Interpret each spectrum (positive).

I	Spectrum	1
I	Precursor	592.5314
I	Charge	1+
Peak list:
276.268 ... 100% (C19H34N+)
280.263 ... 65% (C18H34NO+)
81.070 ... 47% (C6H9+)
95.086 ... 43% (C7H11+)
556.509 ... 30% (C37H66NO2+)
538.498 ... 27% (C37H64NO+)
105.070 ... 25% (C8H9+)
83.086 ... 24% (C6H11+)
259.242 ... 23% (C19H31+)
79.054 ... 23% (C6H7+)
ID: Best ion formula, uncertain: C37H70NO4+. Retention 830 s.

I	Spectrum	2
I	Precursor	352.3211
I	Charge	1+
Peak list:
95.086 ... 100% (C7H11+)
81.070 ... 94% (C6H9+)
335.294 ... 93% (C22H39O2+)
109.101 ... 50% (C8H13+)
123.117 ... 26% (C9H15+)
83.086 ... 26% (C6H11+)
93.070 ... 18% (C7H9+)
97.101 ... 16% (C7H13+)
121.101 ... 16% (C9H13+)
79.054 ... 15% (C6H7+)
ID: A weak lead: FA 22:3, C22H38O2, [M+NH4]+. Retention 832 s.

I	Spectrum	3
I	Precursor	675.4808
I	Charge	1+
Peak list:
675.481 ... 100% (C38H68NaO8+ precursor)
363.251 ... 18% (C20H36NaO4+)
335.219 ... 13% (C18H32NaO4+)
73.029 ... 6% (C3H5O2+)
102.067 ... 3%
168.107 ... 2%
87.044 ... 2% (C4H7O2+)
89.060 ... 2%
117.091 ... 2% (C6H13O2+)
447.347 ... 2% (C28H47O4+)
ID: C38H68NaO8+; most likely C38H68O8 as [M+Na]+. No structure assigned. A better scan would help confirm this. Retention 836 s.

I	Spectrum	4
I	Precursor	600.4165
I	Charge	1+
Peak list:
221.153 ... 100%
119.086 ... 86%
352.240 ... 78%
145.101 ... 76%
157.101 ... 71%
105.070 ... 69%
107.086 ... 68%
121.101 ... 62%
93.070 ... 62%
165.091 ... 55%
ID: Fragments with one fitting formula: 157.101 C12H13+, 145.101 C11H13+, 121.101 C9H13+, 119.086 C9H11+, 107.086 C8H11+, 105.070 C8H9+, 93.070 C7H9+. Tentative formulas, best first: C36H59NO4P+ (100% of fragment height). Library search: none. Retention 839 s.

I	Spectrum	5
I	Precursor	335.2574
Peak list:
335.258 ... 100% (C21H35O3+ precursor)
81.070 ... 79% (C6H9+)
95.086 ... 72% (C7H11+)
93.070 ... 51% (C7H9+)
109.101 ... 42% (C8H13+)
121.101 ... 36% (C9H13+)
79.054 ... 35% (C6H7+)
107.086 ... 34% (C8H11+)
119.085 ... 25% (C9H11+)
91.054 ... 23% (C7H7+)
ID: A weak lead: MG 18:3, C21H36O4, [M+H-H2O]+. Retention 841 s.

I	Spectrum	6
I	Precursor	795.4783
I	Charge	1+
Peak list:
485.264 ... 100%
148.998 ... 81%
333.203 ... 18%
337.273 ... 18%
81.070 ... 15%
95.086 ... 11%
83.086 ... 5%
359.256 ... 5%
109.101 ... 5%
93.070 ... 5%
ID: Fragments with one fitting formula: 95.086 C7H11+, 83.086 C6H11+, 81.070 C6H9+. No formula scored well. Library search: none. Retention 841 s.

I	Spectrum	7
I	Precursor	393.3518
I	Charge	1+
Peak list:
83.086 ... 100% (C6H11+)
347.258 ... 40%
81.070 ... 25% (C6H9+)
375.290 ... 21%
95.086 ... 19% (C7H11+)
135.080 ... 15%
107.086 ... 14% (C8H11+)
393.353 ... 13% (C29H45+ precursor)
93.070 ... 11% (C7H9+)
109.101 ... 11% (C8H13+)
ID: Best ion formula, uncertain: C29H45+. Retention 841 s.
Candidates for C29H48O2 [M+H-2H2O]+, with the chance of each: CC(CCC(C)C1CCC2C3C(O)C=C4CC(O)CCC4(C)C3CCC12C)C1CC1C: 10%; something else: 90%

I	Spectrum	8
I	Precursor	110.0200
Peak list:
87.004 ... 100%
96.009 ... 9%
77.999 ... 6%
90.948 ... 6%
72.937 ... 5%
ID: Probably not a sample metabolite as such: magnesium adduct ion, MgC2H4N3O+. Retention 842 s.

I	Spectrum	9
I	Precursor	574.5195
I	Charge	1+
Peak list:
276.268 ... 100% (C19H34N+)
280.263 ... 57% (C18H34NO+)
81.070 ... 32% (C6H9+)
95.086 ... 31% (C7H11+)
105.070 ... 25% (C8H9+)
538.498 ... 24% (C37H64NO+)
556.508 ... 23% (C37H66NO2+)
83.086 ... 21% (C6H11+)
79.054 ... 19% (C6H7+)
259.242 ... 18% (C19H31+)
ID: Likely the lipid Cer 37:4;O2 (C37H67NO3, [M+H]+). Retention 843 s.

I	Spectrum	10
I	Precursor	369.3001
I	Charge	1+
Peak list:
277.216 ... 100%
81.070 ... 36% (C6H9+)
95.086 ... 35% (C7H11+)
93.070 ... 34% (C7H9+)
109.101 ... 34% (C8H13+)
323.258 ... 28% (C20H35O3+)
107.085 ... 25% (C8H11+)
79.054 ... 23% (C6H7+)
121.101 ... 22% (C9H13+)
139.112 ... 21% (C9H15O+)
ID: Best ion formula, uncertain: C22H41O4+. A better scan would help confirm this. Retention 843 s.

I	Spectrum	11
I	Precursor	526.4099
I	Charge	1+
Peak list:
384.275 ... 100% (C21H38NO5+)
97.101 ... 100% (C7H13+)
526.411 ... 93% (C30H56NO6+ precursor)
320.222 ... 88%
494.384 ... 46% (C29H52NO5+)
292.227 ... 25% (C18H30NO2+)
95.086 ... 24% (C7H11+)
370.259 ... 24% (C20H36NO5+)
81.070 ... 22% (C6H9+)
121.101 ... 19% (C9H13+)
ID: Best ion formula, uncertain: C30H56NO6+. Retention 846 s.

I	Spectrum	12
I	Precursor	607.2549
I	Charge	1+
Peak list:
607.255 ... 100% (C35H35N4O6+ precursor)
547.234 ... 17% (C33H31N4O4+)
519.240 ... 14% (C32H31N4O3+)
579.260 ... 9% (C34H35N4O5+)
446.210 ... 6%
447.217 ... 5%
419.225 ... 5%
475.212 ... 4%
95.086 ... 4% (C7H11+)
474.204 ... 4%
ID: C35H35N4O6+; most likely C35H34N4O6 as [M+H]+. No structure assigned. Likely class: Tetrapyrroles and derivatives. Retention 846 s.

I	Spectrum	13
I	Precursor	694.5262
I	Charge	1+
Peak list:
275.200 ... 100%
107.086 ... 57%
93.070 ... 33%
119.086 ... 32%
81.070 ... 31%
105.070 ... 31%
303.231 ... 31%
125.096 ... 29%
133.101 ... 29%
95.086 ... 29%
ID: Fragments with one fitting formula: 133.101 C10H13+, 125.096 C8H13O+, 119.086 C9H11+, 107.086 C8H11+, 105.070 C8H9+, 95.086 C7H11+, 93.070 C7H9+, 81.070 C6H9+. Tentative formulas, best first: C40H72NO8+ (100% of fragment height). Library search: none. Retention 847 s.

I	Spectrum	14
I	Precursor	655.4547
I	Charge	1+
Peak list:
655.455 ... 100% (C38H64NaO7+ precursor)
317.209 ... 15% (C18H30NaO3+)
315.193 ... 11% (C18H28NaO3+)
379.246 ... 10%
361.235 ... 9% (C20H34NaO4+)
363.251 ... 8% (C20H36NaO4+)
81.070 ... 2% (C6H9+)
109.101 ... 2% (C8H13+)
95.086 ... 1% (C7H11+)
223.132 ... 1%
ID: Best ion formula, uncertain: C38H64NaO7+. Retention 847 s.

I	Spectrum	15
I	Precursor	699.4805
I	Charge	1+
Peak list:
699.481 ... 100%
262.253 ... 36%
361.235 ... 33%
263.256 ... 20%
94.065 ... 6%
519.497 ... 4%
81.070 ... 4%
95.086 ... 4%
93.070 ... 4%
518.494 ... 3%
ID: Fragments with one fitting formula: 95.086 C7H11+, 94.065 C6H8N+, 93.070 C7H9+, 81.070 C6H9+. No formula scored well. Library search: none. Retention 847 s.

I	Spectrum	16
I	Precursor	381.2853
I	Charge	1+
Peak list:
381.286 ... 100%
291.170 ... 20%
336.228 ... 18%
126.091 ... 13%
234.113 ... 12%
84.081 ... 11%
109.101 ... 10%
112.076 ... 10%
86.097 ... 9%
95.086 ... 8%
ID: Precursor loses C2H7N to 336.228. Fragments with one fitting formula: 126.091 C7H12NO+, 112.076 C6H10NO+, 109.101 C8H13+, 95.086 C7H11+, 86.097 C5H12N+, 84.081 C5H10N+. Possible markers: 86.097 (leucine or isoleucine immonium), 84.081 (lysine or pipecolate immonium). Tentative formulas, best first: C20H37N4O3+ (85% of fragment height). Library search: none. Retention 847 s.

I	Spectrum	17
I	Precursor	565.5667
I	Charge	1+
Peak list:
282.279 ... 100% (C18H36NO+)
310.310 ... 96% (C20H40NO+)
309.326 ... 32% (C20H41N2+)
281.295 ... 31% (C18H37N2+)
299.305 ... 22% (C18H39N2O+)
327.336 ... 19% (C20H43N2O+)
565.566 ... 12% (C36H73N2O2+ precursor)
95.085 ... 4% (C7H11+)
ID: Likely N-[2-(hexadecanoylamino)ethyl]octadecanamide, CCCCCCCCCCCCCCCCCC(=O)NCCNC(=O)CCCCCCCCCCCCCCC or a close isomer (C36H72N2O2, [M+H]+). Likely class: Fatty Acyls. Retention 848 s.
Candidates for C36H72N2O2 [M+H]+, with the chance of each: N-[2-(hexadecanoylamino)ethyl]octadecanamide, CCCCCCCCCCCCCCCCCC(=O)NCCNC(=O)CCCCCCCCCCCCCCC: 73%; something else: 27%

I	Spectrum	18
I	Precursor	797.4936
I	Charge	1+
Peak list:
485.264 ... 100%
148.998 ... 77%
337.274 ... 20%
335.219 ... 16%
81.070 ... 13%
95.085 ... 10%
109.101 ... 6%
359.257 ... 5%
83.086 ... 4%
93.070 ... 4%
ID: Fragments with one fitting formula: 109.101 C8H13+, 95.085 C7H11+, 81.070 C6H9+. No formula scored well. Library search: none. Retention 854 s.

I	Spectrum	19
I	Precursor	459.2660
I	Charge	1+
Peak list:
403.203 ... 100% (C23H32O4P+)
291.077 ... 78% (C15H16O4P+)
347.141 ... 50% (C19H24O4P+)
459.265 ... 14% (C27H40O4P+ precursor)
263.047 ... 9% (C13H12O4P+)
95.086 ... 7% (C7H11+)
197.036 ... 7% (C9H10O3P+)
109.101 ... 6% (C8H13+)
107.086 ... 4%
ID: Best ion formula, uncertain: C27H40O4P+. Retention 854 s.

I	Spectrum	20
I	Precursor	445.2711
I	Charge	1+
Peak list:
155.010 ... 100% (C3H8O5P+)
183.042 ... 99% (C5H12O5P+)
98.984 ... 80% (H4O4P+)
95.086 ... 11% (C7H11+)
81.070 ... 11% (C6H9+)
109.101 ... 7% (C8H13+)
263.237 ... 5% (C18H31O+)
119.086 ... 4%
ID: Best ion formula, uncertain: C23H42O6P+. This ion alone may not settle the call. Retention 857 s.

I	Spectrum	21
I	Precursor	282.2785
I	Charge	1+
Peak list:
282.279 ... 100% (C18H36NO+ precursor)
83.086 ... 55% (C6H11+)
97.101 ... 54% (C7H13+)
265.252 ... 34% (C18H33O+)
247.242 ... 32% (C18H31+)
95.086 ... 32% (C7H11+)
81.070 ... 28% (C6H9+)
121.101 ... 22% (C9H13+)
109.101 ... 22% (C8H13+)
135.117 ... 21% (C10H15+)
ID: A weak lead: FA 18:1 amide, C18H35NO, [M+H]+. Retention 861 s.

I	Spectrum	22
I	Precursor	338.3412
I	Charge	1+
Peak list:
338.341 ... 100% (C22H44NO+ precursor)
83.086 ... 66% (C6H11+)
97.101 ... 57% (C7H13+)
321.315 ... 40% (C22H41O+)
95.085 ... 39% (C7H11+)
303.304 ... 38% (C22H39+)
81.070 ... 35% (C6H9+)
109.101 ... 30% (C8H13+)
135.117 ... 28% (C10H15+)
111.117 ... 27% (C8H15+)
ID: C22H44NO+; most likely C22H43NO as [M+H]+. No structure assigned. Likely class: Fatty Acyls. Retention 864 s.

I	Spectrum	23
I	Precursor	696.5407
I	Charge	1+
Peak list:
262.252 ... 100% (C18H32N+)
275.200 ... 91% (C18H27O2+)
81.070 ... 65% (C6H9+)
93.070 ... 64% (C7H9+)
277.216 ... 62% (C18H29O2+)
107.085 ... 57% (C8H11+)
95.086 ... 53% (C7H11+)
133.101 ... 45% (C10H13+)
79.054 ... 43% (C6H7+)
109.101 ... 42% (C8H13+)
ID: A weak lead: HexCer 34:2;O3, C40H75NO9, [M+H-H2O]+. A better scan would help confirm this. Retention 865 s.

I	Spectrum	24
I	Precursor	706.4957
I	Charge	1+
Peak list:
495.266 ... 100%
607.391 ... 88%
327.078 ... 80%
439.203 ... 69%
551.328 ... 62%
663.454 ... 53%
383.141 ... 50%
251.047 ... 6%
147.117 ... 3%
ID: Tentative formulas, best first: C44H69NO4P+ (98% of fragment height). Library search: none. Retention 869 s.

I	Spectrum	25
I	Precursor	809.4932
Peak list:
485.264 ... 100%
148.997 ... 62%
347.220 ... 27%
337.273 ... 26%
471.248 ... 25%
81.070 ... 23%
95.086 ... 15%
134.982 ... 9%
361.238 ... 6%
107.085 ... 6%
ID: Fragments with one fitting formula: 107.085 C8H11+, 95.086 C7H11+, 81.070 C6H9+. No formula scored well. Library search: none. Retention 873 s.

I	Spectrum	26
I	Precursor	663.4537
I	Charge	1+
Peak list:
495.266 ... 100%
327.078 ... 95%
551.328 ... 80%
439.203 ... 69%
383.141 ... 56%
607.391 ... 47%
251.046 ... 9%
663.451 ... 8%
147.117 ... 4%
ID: Precursor loses C4H8 to 607.391. Tentative formulas, best first: C42H64O4P+ (96% of fragment height). The first would be C42H63O4P as [M+H]+. Under C42H64O4P+: assigned ions: 607.391 C38H56O4P+, 551.328 C34H48O4P+, 495.266 C30H40O4P+, 439.203 C26H32O4P+, 383.141 C22H24O4P+, 327.078 C18H16O4P+, 251.046 C12H12O4P+, 147.117 C11H15+. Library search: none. Retention 874 s.

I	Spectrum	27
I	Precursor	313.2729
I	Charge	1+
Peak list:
313.273 ... 100% (C19H37O3+ precursor)
71.086 ... 29% (C5H11+)
95.085 ... 25% (C7H11+)
85.101 ... 23% (C6H13+)
81.070 ... 18% (C6H9+)
109.101 ... 16% (C8H13+)
83.086 ... 7% (C6H11+)
97.101 ... 7% (C7H13+)
257.248 ... 5% (C16H33O2+)
123.117 ... 4% (C9H15+)
ID: Likely the lipid MG 16:0 (C19H38O4, [M+H-H2O]+). Retention 876 s.

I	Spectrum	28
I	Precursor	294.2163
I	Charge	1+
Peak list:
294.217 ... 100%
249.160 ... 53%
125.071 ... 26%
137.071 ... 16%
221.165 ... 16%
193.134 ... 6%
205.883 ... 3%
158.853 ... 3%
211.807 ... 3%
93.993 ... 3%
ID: Precursor loses C2H7N to 249.160. Fragments with one fitting formula: 137.071 C7H9N2O+, 125.071 C6H9N2O+. Tentative formulas, best first: C16H28N3O2+ (77% of fragment height). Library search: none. Retention 878 s.

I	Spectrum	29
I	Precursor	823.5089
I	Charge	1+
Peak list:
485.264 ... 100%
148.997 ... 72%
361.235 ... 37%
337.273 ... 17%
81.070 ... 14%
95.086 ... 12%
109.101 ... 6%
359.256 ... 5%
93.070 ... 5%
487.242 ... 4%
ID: Fragments with one fitting formula: 109.101 C8H13+, 95.086 C7H11+, 81.070 C6H9+. No formula scored well. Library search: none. Retention 883 s.

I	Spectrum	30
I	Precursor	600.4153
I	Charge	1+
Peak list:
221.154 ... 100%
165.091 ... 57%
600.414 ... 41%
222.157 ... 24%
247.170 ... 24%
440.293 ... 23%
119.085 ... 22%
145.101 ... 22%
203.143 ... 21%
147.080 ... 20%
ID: Fragments with one fitting formula: 145.101 C11H13+, 119.085 C9H11+. No formula scored well. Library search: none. Retention 884 s.

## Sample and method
Organism: Solanum lycopersicum
Acquired on: Q Exactive
Preparation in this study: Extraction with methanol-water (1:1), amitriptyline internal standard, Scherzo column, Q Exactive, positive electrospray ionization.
Sample metadata: time: 48h; extract: methanol-water (1:1); material: Seedling; method: Scherzo column, positive ESI, Q Exactive
Title: Tomato Endophyte Positive Mode
